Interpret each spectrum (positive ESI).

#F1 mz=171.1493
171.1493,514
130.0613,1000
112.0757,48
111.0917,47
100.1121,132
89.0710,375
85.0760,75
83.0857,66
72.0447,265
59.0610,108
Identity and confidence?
Ion C9H19N2O+, likely [M+H]+ of C9H18N2O; structure open. Eluted at 446 s.

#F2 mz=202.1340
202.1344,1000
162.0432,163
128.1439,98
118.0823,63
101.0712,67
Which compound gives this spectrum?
Ion formula probably C12H16N3+. A better scan would help confirm this. Eluted at 445 s.

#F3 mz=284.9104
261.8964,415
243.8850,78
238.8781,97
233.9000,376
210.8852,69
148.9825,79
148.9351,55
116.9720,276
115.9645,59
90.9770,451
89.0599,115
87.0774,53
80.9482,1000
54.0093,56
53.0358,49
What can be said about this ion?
Likely inorganic or metal-containing ion. (p = 0.80). Eluted at 445 s.

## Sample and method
MS platform: Q Exactive
This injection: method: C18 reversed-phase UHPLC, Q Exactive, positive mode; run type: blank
Dataset: EMP 500 Metabolomics
